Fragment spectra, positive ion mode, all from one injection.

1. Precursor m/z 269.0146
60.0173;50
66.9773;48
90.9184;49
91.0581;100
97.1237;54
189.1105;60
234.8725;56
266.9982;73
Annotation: Reads as siloxane background ion. This scan alone may not settle the call. Eluted at 924 s.

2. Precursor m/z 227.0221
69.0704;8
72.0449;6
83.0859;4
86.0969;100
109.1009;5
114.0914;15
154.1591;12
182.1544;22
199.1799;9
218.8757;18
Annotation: Fragments with one fitting formula: 72.0449 C3H6NO+, 69.0704 C5H9+. Eluted at 925 s.

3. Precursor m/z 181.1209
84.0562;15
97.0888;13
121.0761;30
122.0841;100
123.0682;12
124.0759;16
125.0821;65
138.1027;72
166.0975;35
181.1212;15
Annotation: Fragments with one fitting formula: 166.0975 C8H12N3O+, 138.1027 C7H12N3+, 125.0821 C5H9N4+, 124.0759 C7H10NO+, 121.0761 C7H9N2+, 84.0562 C3H6N3+. Eluted at 926 s.

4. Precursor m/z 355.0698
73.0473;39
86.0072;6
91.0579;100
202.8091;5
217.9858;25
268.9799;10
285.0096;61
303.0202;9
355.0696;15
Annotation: Reads as siloxane background ion. Eluted at 926 s.

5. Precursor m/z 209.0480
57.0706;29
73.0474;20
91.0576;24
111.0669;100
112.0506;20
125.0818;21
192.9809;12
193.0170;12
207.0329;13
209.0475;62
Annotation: Fragments with one fitting formula: 111.0669 C4H7N4+. Eluted at 927 s.

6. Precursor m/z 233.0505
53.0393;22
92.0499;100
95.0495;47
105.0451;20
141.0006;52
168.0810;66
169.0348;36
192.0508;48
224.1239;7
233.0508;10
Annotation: Mass differences fit CH2O2 + H2O to 169.0348. Fragments with one fitting formula: 105.0451 C6H5N2+, 92.0499 C6H6N+. Eluted at 929 s.

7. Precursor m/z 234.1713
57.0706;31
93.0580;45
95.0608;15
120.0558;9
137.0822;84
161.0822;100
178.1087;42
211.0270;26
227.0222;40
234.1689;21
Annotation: Ion C12H20N5+, likely [M+H]+ of C12H19N5; structure open. Eluted at 930 s.
Assigned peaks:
- 178.1087 C8H12N5+ (C4H8 lost)
- 161.0822 C8H9N4+ (C4H11N lost)
- 137.0822 C6H9N4+ (C6H11N lost)
- 120.0558 C6H6N3+ (C6H14N2 lost)
- 95.0608 C5H7N2+ (C7H13N3 lost)
- 93.0580 C6H7N+•
- 57.0706 C4H9+ (C8H11N5 lost)

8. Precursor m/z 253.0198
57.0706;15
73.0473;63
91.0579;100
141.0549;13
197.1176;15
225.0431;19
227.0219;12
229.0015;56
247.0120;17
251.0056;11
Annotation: Probably not a sample metabolite as such: iron adduct ion, FeC7H17O4S+. Eluted at 930 s.

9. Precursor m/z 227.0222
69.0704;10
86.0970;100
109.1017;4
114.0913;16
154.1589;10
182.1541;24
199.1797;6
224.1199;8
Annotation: Fragments with one fitting formula: 69.0704 C5H9+. Eluted at 931 s.

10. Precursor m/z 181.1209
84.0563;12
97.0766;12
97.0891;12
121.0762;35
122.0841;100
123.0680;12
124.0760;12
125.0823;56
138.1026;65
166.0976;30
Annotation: Fragments with one fitting formula: 166.0976 C8H12N3O+, 138.1026 C7H12N3+, 125.0823 C5H9N4+, 124.0760 C7H10NO+, 121.0762 C7H9N2+, 84.0563 C3H6N3+. Eluted at 932 s.

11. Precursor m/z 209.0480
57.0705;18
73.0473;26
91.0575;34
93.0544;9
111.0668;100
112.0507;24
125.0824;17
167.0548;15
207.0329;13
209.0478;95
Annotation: Reads as metal adduct ion. This scan alone may not settle the call. Eluted at 932 s.

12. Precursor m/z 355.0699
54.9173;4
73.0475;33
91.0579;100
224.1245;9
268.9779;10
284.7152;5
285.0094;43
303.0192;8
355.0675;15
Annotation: Reads as siloxane background ion. Eluted at 933 s.

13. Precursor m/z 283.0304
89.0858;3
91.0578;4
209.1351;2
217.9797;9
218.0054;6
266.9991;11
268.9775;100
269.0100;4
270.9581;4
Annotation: Reads as inorganic or metal-containing ion. Eluted at 933 s.

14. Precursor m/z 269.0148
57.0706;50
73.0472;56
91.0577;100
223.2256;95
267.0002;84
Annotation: Reads as siloxane background ion. Eluted at 935 s.

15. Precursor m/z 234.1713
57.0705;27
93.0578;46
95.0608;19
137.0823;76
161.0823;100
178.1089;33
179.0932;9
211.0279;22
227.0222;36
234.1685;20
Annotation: Ion C12H20N5+, likely [M+H]+ of C12H19N5; structure open. Eluted at 935 s.
Assigned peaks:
- 178.1089 C8H12N5+ (C4H8 lost)
- 161.0823 C8H9N4+ (C4H11N lost)
- 137.0823 C6H9N4+ (C6H11N lost)
- 95.0608 C5H7N2+ (C7H13N3 lost)
- 93.0578 C6H7N+•
- 57.0705 C4H9+ (C8H11N5 lost)

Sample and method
Acquired on: Q Exactive HF
Preparation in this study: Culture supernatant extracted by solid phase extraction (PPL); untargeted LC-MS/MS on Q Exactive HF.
Extract: solid phase extraction (PPL)
Material: culture supernatant
Dataset: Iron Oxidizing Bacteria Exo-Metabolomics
Keywords: Non-targeted Metabolomics, Iron Oxidizing Bacteria, Exo-Metabolome
MassIVE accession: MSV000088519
